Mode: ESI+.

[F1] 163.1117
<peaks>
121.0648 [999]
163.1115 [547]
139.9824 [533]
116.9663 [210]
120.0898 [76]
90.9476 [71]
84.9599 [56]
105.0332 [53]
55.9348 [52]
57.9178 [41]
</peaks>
Ion C11H15O+, likely [M+H]+ of C11H14O; structure open. (p = 0.90). Observed at 1.8 min.
Chance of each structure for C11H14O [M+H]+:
  4'-Isopropylacetophenone, CC(=O)c1ccc(C(C)C)cc1, p=44%
  other, p=56%
Fragment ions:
  105.0332 = C7H5O+ (loss of C4H10)
  121.0648 = C8H9O+ (loss of C3H6)
  163.1115 = precursor

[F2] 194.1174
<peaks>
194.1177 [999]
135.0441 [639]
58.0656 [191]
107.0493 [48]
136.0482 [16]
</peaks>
Tentatively (4-carboxyphenyl)methyl-trimethylazanium, C[N+](C)(C)Cc1ccc(C(=O)O)cc1 (C11H16NO2, [M]+). (p = 0.58). Observed at 4.1 min.
Chance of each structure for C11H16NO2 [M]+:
  (4-carboxyphenyl)methyl-trimethylazanium, C[N+](C)(C)Cc1ccc(C(=O)O)cc1, p=58%
  (3-carboxyphenyl)methyl-trimethylazanium, C[N+](C)(C)Cc1cccc(C(=O)O)c1, p=6%
  other, p=36%
Fragment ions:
  58.0656 = C3H8N+ (loss of C8H8O2)
  107.0493 = C7H7O+ (loss of C4H9NO)
  135.0441 = C8H7O2+ (loss of C3H9N)
  194.1177 = precursor

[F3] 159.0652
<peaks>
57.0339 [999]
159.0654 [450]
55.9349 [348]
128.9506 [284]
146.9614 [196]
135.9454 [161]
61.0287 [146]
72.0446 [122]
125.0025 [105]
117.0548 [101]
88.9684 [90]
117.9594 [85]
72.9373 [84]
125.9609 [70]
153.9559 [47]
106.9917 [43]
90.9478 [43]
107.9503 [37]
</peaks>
Best ion formula, uncertain: C7H11O4+. (p = 0.74). Observed at 3.6 min.
Chance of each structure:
  Glyceryl diacetate, CC(=O)OCC(CO)OC(C)=O as [M+H-H2O]+, p=28%
  (3-acetyloxy-2-hydroxypropyl) acetate, CC(=O)OCC(O)COC(C)=O as [M+H-H2O]+, p=6%
  2-acetyloxyprop-1-enyl acetate, CC(=O)OC=C(C)OC(C)=O as [M+H]+, p=3%
  other, p=63%
Fragment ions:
  57.0339 = C3H5O+ (loss of C4H6O3)
  61.0287 = C2H5O2+ (loss of C5H6O2)
  117.0548 = C5H9O3+ (loss of C2H2O)
  159.0654 = precursor

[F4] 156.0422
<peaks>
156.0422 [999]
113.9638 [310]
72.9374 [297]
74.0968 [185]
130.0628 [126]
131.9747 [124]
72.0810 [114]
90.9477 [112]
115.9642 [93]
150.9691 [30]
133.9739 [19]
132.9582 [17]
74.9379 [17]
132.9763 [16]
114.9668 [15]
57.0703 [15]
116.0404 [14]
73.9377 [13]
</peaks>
Fragments with one fitting formula: 72.0810 C4H10N+. Observed at 3.6 min.

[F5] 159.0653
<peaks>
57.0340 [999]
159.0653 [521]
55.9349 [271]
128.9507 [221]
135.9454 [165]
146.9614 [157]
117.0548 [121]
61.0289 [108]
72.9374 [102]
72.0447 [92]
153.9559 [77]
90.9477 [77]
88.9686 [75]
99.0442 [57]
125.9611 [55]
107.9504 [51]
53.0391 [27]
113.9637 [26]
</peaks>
Best ion formula, uncertain: C7H11O4+. (p = 0.74). Observed at 2.1 min.
Chance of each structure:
  Glyceryl diacetate, CC(=O)OCC(CO)OC(C)=O as [M+H-H2O]+, p=28%
  (3-acetyloxy-2-hydroxypropyl) acetate, CC(=O)OCC(O)COC(C)=O as [M+H-H2O]+, p=6%
  2-acetyloxyprop-1-enyl acetate, CC(=O)OC=C(C)OC(C)=O as [M+H]+, p=3%
  other, p=63%
Fragment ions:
  57.0340 = C3H5O+ (loss of C4H6O3)
  61.0289 = C2H5O2+ (loss of C5H6O2)
  99.0442 = C5H7O2+ (loss of C2H4O2)
  117.0548 = C5H9O3+ (loss of C2H2O)
  159.0653 = precursor

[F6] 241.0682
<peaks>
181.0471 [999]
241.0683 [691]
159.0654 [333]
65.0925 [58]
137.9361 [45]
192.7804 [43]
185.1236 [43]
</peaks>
Tentatively triacetin, CC(=O)OCC(COC(C)=O)OC(C)=O (C9H14O6, [M+Na]+). (p = 0.61). Observed at 4.1 min.
Chance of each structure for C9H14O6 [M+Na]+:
  triacetin, CC(=O)OCC(COC(C)=O)OC(C)=O, p=61%
  dimethyl 3-acetyloxypentanedioate, COC(=O)CC(CC(=O)OC)OC(C)=O, p=5%
  other, p=34%
Fragment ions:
  159.0654 = C7H11O4+ (loss of C2H3NaO2)
  181.0471 = C7H10NaO4+ (loss of C2H4O2)
  241.0683 = precursor

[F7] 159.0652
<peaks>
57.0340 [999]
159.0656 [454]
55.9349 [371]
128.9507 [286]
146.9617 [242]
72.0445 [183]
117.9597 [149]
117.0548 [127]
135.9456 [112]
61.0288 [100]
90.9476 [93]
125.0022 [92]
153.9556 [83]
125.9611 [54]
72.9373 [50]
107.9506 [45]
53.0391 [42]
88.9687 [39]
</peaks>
Best ion formula, uncertain: C7H11O4+. Observed at 4.1 min.

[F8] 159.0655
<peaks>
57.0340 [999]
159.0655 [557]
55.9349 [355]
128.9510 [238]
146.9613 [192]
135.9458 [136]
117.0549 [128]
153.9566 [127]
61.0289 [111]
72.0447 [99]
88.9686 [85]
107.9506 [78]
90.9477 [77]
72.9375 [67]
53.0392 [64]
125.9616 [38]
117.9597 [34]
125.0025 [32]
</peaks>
Best ion formula, uncertain: C7H11O4+. (p = 0.74). Observed at 2.6 min.
Chance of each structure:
  Glyceryl diacetate, CC(=O)OCC(CO)OC(C)=O as [M+H-H2O]+, p=28%
  (3-acetyloxy-2-hydroxypropyl) acetate, CC(=O)OCC(O)COC(C)=O as [M+H-H2O]+, p=6%
  2-acetyloxyprop-1-enyl acetate, CC(=O)OC=C(C)OC(C)=O as [M+H]+, p=3%
  other, p=63%
Fragment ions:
  53.0392 = C4H5+ (loss of C3H6O4)
  57.0340 = C3H5O+ (loss of C4H6O3)
  61.0289 = C2H5O2+ (loss of C5H6O2)
  117.0549 = C5H9O3+ (loss of C2H2O)
  159.0655 = precursor

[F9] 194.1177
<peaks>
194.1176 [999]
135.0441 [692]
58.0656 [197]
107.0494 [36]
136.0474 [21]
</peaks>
Tentatively (4-carboxyphenyl)methyl-trimethylazanium, C[N+](C)(C)Cc1ccc(C(=O)O)cc1 (C11H16NO2, [M]+). (p = 0.58). Observed at 3.6 min.
Chance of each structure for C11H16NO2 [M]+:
  (4-carboxyphenyl)methyl-trimethylazanium, C[N+](C)(C)Cc1ccc(C(=O)O)cc1, p=58%
  (3-carboxyphenyl)methyl-trimethylazanium, C[N+](C)(C)Cc1cccc(C(=O)O)c1, p=6%
  other, p=36%
Fragment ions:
  58.0656 = C3H8N+ (loss of C8H8O2)
  107.0494 = C7H7O+ (loss of C4H9NO)
  135.0441 = C8H7O2+ (loss of C3H9N)
  194.1176 = precursor

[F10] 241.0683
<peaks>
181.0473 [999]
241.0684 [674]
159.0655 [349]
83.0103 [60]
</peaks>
Tentatively triacetin, CC(=O)OCC(COC(C)=O)OC(C)=O (C9H14O6, [M+Na]+). Class: Glycerolipids. (p = 0.69). Observed at 1.6 min.
Chance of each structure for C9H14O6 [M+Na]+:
  triacetin, CC(=O)OCC(COC(C)=O)OC(C)=O, p=69%
  other, p=31%
Fragment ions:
  83.0103 = C2H4NaO2+ (loss of C7H10O4)
  159.0655 = C7H11O4+ (loss of C2H3NaO2)
  181.0473 = C7H10NaO4+ (loss of C2H4O2)
  241.0684 = precursor

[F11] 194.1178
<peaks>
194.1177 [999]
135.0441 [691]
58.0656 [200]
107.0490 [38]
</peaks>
Tentatively (4-carboxyphenyl)methyl-trimethylazanium, C[N+](C)(C)Cc1ccc(C(=O)O)cc1 (C11H16NO2, [M]+). (p = 0.58). Observed at 2.6 min.
Chance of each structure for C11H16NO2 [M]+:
  (4-carboxyphenyl)methyl-trimethylazanium, C[N+](C)(C)Cc1ccc(C(=O)O)cc1, p=58%
  (3-carboxyphenyl)methyl-trimethylazanium, C[N+](C)(C)Cc1cccc(C(=O)O)c1, p=6%
  other, p=36%
Fragment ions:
  58.0656 = C3H8N+ (loss of C8H8O2)
  107.0490 = C7H7O+ (loss of C4H9NO)
  135.0441 = C8H7O2+ (loss of C3H9N)
  194.1177 = precursor

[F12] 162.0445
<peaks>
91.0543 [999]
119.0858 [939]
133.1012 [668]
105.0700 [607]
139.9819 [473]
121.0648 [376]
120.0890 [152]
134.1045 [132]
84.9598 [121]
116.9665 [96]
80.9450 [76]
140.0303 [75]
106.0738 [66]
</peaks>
Not annotated. Observed at 3.5 min.

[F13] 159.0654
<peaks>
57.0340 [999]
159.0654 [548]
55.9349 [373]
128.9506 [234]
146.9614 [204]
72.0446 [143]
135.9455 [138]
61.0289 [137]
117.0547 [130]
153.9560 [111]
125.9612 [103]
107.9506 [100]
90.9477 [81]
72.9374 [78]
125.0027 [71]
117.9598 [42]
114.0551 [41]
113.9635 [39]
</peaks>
Best ion formula, uncertain: C7H11O4+. Observed at 3.1 min.

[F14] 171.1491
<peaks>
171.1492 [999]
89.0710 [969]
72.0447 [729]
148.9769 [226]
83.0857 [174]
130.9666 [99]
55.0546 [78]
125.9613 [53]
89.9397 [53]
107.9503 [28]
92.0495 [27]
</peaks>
Tentatively 3-Cyclohexyl-1,1-dimethylurea, CN(C)C(=O)NC1CCCCC1 (C9H18N2O, [M+H]+). (p = 0.58). Observed at 4.2 min.
Chance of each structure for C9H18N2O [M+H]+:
  3-Cyclohexyl-1,1-dimethylurea, CN(C)C(=O)NC1CCCCC1, p=58%
  other, p=42%
Fragment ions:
  55.0546 = C4H7+ (loss of C5H12N2O)
  72.0447 = C3H6NO+ (loss of C6H13N)
  83.0857 = C6H11+ (loss of C3H8N2O)
  89.0710 = C3H9N2O+ (loss of C6H10)
  171.1492 = precursor

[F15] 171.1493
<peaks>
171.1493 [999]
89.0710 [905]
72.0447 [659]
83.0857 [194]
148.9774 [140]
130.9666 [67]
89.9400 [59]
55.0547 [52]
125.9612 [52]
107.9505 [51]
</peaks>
Ion C9H19N2O+, likely [M+H]+ of C9H18N2O; structure open. (p = 0.89). Observed at 3.2 min.
Chance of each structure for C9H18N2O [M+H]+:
  3-Cyclohexyl-1,1-dimethylurea, CN(C)C(=O)NC1CCCCC1, p=28%
  other, p=72%
Fragment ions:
  55.0547 = C4H7+ (loss of C5H12N2O)
  72.0447 = C3H6NO+ (loss of C6H13N)
  83.0857 = C6H11+ (loss of C3H8N2O)
  89.0710 = C3H9N2O+ (loss of C6H10)
  171.1493 = precursor

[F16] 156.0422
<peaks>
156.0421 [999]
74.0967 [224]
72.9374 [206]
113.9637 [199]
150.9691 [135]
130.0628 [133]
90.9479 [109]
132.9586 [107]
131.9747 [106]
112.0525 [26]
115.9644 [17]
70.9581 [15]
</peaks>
Losses from the precursor: CO2 to 112.0525. Observed at 2.1 min.

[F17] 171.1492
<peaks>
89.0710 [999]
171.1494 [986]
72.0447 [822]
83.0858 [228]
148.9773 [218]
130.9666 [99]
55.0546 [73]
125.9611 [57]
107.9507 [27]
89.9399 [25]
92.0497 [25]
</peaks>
Ion C9H19N2O+, likely [M+H]+ of C9H18N2O; structure open. (p = 0.89). Observed at 3.7 min.
Chance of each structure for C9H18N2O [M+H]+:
  3-Cyclohexyl-1,1-dimethylurea, CN(C)C(=O)NC1CCCCC1, p=28%
  other, p=72%
Fragment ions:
  55.0546 = C4H7+ (loss of C5H12N2O)
  72.0447 = C3H6NO+ (loss of C6H13N)
  83.0858 = C6H11+ (loss of C3H8N2O)
  89.0710 = C3H9N2O+ (loss of C6H10)
  171.1494 = precursor

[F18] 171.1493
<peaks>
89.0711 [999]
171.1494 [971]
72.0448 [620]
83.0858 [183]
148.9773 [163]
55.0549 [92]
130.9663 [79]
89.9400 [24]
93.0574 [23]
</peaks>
Ion C9H19N2O+, likely [M+H]+ of C9H18N2O; structure open. (p = 0.90). Observed at 2.7 min.
Chance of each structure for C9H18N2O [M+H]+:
  3-Cyclohexyl-1,1-dimethylurea, CN(C)C(=O)NC1CCCCC1, p=28%
  other, p=72%
Fragment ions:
  55.0549 = C4H7+ (loss of C5H12N2O)
  72.0448 = C3H6NO+ (loss of C6H13N)
  83.0858 = C6H11+ (loss of C3H8N2O)
  89.0711 = C3H9N2O+ (loss of C6H10)
  171.1494 = precursor

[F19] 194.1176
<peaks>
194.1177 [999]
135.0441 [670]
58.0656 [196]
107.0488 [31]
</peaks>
Tentatively (4-carboxyphenyl)methyl-trimethylazanium, C[N+](C)(C)Cc1ccc(C(=O)O)cc1 (C11H16NO2, [M]+). (p = 0.58). Observed at 3.1 min.
Chance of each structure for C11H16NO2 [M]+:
  (4-carboxyphenyl)methyl-trimethylazanium, C[N+](C)(C)Cc1ccc(C(=O)O)cc1, p=58%
  (3-carboxyphenyl)methyl-trimethylazanium, C[N+](C)(C)Cc1cccc(C(=O)O)c1, p=6%
  other, p=36%
Fragment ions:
  58.0656 = C3H8N+ (loss of C8H8O2)
  107.0488 = C7H7O+ (loss of C4H9NO)
  135.0441 = C8H7O2+ (loss of C3H9N)
  194.1177 = precursor

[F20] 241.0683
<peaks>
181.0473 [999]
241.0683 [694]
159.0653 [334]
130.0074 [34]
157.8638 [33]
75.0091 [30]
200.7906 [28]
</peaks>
Tentatively triacetin, CC(=O)OCC(COC(C)=O)OC(C)=O (C9H14O6, [M+Na]+). (p = 0.55). Observed at 3.6 min.
Chance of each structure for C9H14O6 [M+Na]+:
  triacetin, CC(=O)OCC(COC(C)=O)OC(C)=O, p=55%
  dimethyl 3-acetyloxypentanedioate, COC(=O)CC(CC(=O)OC)OC(C)=O, p=8%
  other, p=37%
Fragment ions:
  159.0653 = C7H11O4+ (loss of C2H3NaO2)
  181.0473 = C7H10NaO4+ (loss of C2H4O2)
  241.0683 = precursor

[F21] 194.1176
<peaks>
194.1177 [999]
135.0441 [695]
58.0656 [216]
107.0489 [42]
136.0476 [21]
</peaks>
Tentatively (4-carboxyphenyl)methyl-trimethylazanium, C[N+](C)(C)Cc1ccc(C(=O)O)cc1 (C11H16NO2, [M]+). (p = 0.58). Observed at 2.1 min.
Chance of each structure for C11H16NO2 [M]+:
  (4-carboxyphenyl)methyl-trimethylazanium, C[N+](C)(C)Cc1ccc(C(=O)O)cc1, p=58%
  (3-carboxyphenyl)methyl-trimethylazanium, C[N+](C)(C)Cc1cccc(C(=O)O)c1, p=6%
  other, p=36%
Fragment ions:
  58.0656 = C3H8N+ (loss of C8H8O2)
  107.0489 = C7H7O+ (loss of C4H9NO)
  135.0441 = C8H7O2+ (loss of C3H9N)
  194.1177 = precursor

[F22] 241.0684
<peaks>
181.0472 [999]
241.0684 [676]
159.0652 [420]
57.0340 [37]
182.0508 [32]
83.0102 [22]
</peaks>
Tentatively triacetin, CC(=O)OCC(COC(C)=O)OC(C)=O (C9H14O6, [M+Na]+). Class: Glycerolipids. (p = 0.69). Observed at 2.1 min.
Chance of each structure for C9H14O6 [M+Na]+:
  triacetin, CC(=O)OCC(COC(C)=O)OC(C)=O, p=69%
  other, p=31%
Fragment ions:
  159.0652 = C7H11O4+ (loss of C2H3NaO2)
  181.0472 = C7H10NaO4+ (loss of C2H4O2)
  241.0684 = precursor

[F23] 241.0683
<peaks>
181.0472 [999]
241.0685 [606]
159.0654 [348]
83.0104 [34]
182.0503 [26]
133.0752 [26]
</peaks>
Tentatively triacetin, CC(=O)OCC(COC(C)=O)OC(C)=O (C9H14O6, [M+Na]+). (p = 0.69). Observed at 3.1 min.
Chance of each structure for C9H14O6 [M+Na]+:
  triacetin, CC(=O)OCC(COC(C)=O)OC(C)=O, p=69%
  other, p=31%
Fragment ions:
  159.0654 = C7H11O4+ (loss of C2H3NaO2)
  181.0472 = C7H10NaO4+ (loss of C2H4O2)
  241.0685 = precursor

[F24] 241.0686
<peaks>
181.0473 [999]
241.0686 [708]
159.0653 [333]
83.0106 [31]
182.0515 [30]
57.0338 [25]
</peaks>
Tentatively triacetin, CC(=O)OCC(COC(C)=O)OC(C)=O (C9H14O6, [M+Na]+). Class: Glycerolipids. (p = 0.69). Observed at 2.6 min.
Chance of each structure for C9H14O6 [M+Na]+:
  triacetin, CC(=O)OCC(COC(C)=O)OC(C)=O, p=69%
  other, p=31%
Fragment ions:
  159.0653 = C7H11O4+ (loss of C2H3NaO2)
  181.0473 = C7H10NaO4+ (loss of C2H4O2)
  241.0686 = precursor

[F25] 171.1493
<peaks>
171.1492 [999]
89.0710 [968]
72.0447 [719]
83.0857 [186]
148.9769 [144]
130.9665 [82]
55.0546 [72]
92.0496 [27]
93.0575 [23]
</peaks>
Ion C9H19N2O+, likely [M+H]+ of C9H18N2O; structure open. (p = 0.90). Observed at 2.2 min.
Chance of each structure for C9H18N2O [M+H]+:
  3-Cyclohexyl-1,1-dimethylurea, CN(C)C(=O)NC1CCCCC1, p=28%
  other, p=72%
Fragment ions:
  55.0546 = C4H7+ (loss of C5H12N2O)
  72.0447 = C3H6NO+ (loss of C6H13N)
  83.0857 = C6H11+ (loss of C3H8N2O)
  89.0710 = C3H9N2O+ (loss of C6H10)
  171.1492 = precursor

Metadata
Organism: Mus musculus
Instrument: Q Exactive
Extract: methanol-water (1:1)
Material: esophagus
Method: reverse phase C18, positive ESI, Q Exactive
Data set: ABX 3D Mouse Plates 1-16
